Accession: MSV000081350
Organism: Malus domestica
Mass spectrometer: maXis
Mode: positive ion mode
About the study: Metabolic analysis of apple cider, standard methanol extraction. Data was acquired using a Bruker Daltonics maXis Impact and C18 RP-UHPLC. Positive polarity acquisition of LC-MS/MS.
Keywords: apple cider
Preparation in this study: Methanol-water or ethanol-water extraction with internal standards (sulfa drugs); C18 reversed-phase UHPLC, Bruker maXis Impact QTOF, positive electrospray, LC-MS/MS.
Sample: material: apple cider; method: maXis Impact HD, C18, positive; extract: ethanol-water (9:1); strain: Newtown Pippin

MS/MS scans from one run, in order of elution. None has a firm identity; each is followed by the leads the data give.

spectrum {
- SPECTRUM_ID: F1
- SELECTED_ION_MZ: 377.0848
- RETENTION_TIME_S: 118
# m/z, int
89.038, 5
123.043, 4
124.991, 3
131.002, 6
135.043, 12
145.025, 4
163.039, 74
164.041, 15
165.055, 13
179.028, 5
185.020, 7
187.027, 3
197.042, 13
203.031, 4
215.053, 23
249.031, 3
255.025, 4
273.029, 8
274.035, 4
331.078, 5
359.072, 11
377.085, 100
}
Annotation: Tentatively Chlorogenic Acid, O=C(C=Cc1ccc(O)c(O)c1)OC1CC(O)(C(=O)O)CC(O)C1O (C16H18O9, [M+Na]+).
Ranked candidates for C16H18O9 [M+Na]+: Chlorogenic Acid, O=C(C=Cc1ccc(O)c(O)c1)OC1CC(O)(C(=O)O)CC(O)C1O 0.53; Cryptochlorogenic acid, O=C(C=Cc1ccc(O)c(O)c1)OC1C(O)CC(O)(C(=O)O)CC1O 0.13; 1-Caffeoylquinic acid, O=C(C=Cc1ccc(O)c(O)c1)OC1(C(=O)O)CC(O)C(O)C(O)C1 0.05; other 0.29
Peak formulas, by exact mass: 377.085: precursor; 331.078: C15H16NaO7+; 215.053: C7H12NaO6+; 203.031: C9H8NaO4+; 197.042: C7H10NaO5+; 163.039: C9H7O3+; 145.025: C7H6NaO2+; 135.043: C8H7O2+; 89.038: C7H5+

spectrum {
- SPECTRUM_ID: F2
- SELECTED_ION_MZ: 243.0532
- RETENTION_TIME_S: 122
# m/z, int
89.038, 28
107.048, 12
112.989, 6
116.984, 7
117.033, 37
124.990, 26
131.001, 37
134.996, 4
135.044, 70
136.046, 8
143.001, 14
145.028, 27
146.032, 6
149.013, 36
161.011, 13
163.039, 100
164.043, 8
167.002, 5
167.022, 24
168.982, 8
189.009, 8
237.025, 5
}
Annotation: Likely calcium adduct ion: CaC7H13N3O4+.

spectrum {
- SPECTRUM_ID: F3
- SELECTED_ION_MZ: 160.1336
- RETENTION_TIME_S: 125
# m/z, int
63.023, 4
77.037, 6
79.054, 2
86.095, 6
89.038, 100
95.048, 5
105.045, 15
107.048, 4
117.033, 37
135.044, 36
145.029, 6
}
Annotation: Best ion formula, uncertain: C8H18NO2+. Some main peaks are unassigned, so the spectrum may be mixed.

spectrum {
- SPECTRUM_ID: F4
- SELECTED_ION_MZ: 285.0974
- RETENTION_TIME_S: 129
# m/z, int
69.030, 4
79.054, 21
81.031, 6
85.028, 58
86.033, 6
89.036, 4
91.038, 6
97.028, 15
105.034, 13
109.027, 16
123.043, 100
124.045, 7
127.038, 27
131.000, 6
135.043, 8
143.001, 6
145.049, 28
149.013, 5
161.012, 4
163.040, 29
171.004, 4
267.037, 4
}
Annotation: Likely Benzoyl-beta-D-glucoside, O=C(OC1OC(CO)C(O)C(O)C1O)c1ccccc1 or a close isomer (C13H16O7, [M+H]+). Class: Organooxygen compounds.
Ranked candidates for C13H16O7 [M+H]+: Benzoyl-beta-D-glucoside, O=C(OC1OC(CO)C(O)C(O)C1O)c1ccccc1 0.75; other 0.25
Peak formulas, by exact mass: 145.049: C6H9O4+; 135.043: C8H7O2+; 127.038: C6H7O3+; 123.043: C7H7O2+; 105.034: C7H5O+; 97.028: C5H5O2+; 91.038: C3H7O3+; 85.028: C4H5O2+; 79.054: C6H7+

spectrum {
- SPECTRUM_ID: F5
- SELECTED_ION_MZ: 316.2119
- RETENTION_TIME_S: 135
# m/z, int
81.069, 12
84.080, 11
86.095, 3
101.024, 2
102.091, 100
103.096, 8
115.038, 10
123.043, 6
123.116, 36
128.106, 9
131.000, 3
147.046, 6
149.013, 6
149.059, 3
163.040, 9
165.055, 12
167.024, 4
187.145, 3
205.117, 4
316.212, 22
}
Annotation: Likely formula C16H29NO5 ([M+H]+, ion C16H30NO5+).
Ranked candidates for C16H29NO5 [M+H]+: COC(=O)CCC(=O)OCCN1C(C)(C)CC(O)CC1(C)C 0.11; CC1(C)CC(OC(=O)CCCC(=O)O)CC(C)(C)N1CCO (in silico) 0.03; COC(=O)CCC(=O)OC1CC(C)(C)N(CCO)C(C)(C)C1 (in silico) 0.03; other 0.83
Peak formulas, by exact mass: 316.212: precursor; 165.055: C9H9O3+; 128.106: C7H14NO+; 123.116: C9H15+; 123.043: C7H7O2+; 102.091: C5H12NO+; 84.080: C5H10N+; 81.069: C6H9+

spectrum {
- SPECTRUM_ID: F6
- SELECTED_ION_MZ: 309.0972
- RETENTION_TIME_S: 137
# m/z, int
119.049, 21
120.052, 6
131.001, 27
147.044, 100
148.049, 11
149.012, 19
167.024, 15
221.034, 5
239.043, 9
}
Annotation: Best ion formula, uncertain: C15H17O7+. Class: Cinnamic acids and derivatives.
Peak formulas, by exact mass: 147.044: C9H7O2+; 119.049: C8H7O+

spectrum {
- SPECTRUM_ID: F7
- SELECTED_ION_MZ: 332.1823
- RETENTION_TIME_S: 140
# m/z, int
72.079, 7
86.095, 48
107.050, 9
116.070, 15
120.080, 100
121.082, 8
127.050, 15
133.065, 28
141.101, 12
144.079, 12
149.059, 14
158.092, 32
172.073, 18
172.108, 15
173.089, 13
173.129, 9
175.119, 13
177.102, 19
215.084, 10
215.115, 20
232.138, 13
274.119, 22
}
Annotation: Best ion formula, uncertain: C14H26N3O6+. The call may need more than this one scan.
Ranked candidates for C14H25N3O6 [M+H]+: Val-Val-Asp, CC(C)C(N)C(=O)NC(C(=O)NC(CC(=O)O)C(=O)O)C(C)C 0.10; other 0.90
Peak formulas, by exact mass: 177.102: C10H13N2O+; 173.129: C8H17N2O2+; 172.108: C7H14N3O2+; 158.092: C6H12N3O2+; 149.059: C9H9O2+; 133.065: C9H9O+; 127.050: C5H7N2O2+; 120.080: C8H10N+; 116.070: C5H10NO2+; 107.050: C7H7O+

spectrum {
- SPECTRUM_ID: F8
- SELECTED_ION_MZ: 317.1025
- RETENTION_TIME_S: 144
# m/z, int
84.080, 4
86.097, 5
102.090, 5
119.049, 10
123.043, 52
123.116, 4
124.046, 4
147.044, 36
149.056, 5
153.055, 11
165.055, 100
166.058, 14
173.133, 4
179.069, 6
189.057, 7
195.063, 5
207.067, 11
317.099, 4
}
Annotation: Likely formula C17H16O6 ([M+H]+, ion C17H17O6+). A better scan would help confirm this.
Peak formulas, by exact mass: 317.099: precursor; 179.069: C10H11O3+; 165.055: C9H9O3+; 153.055: C8H9O3+; 147.044: C9H7O2+; 119.049: C8H7O+
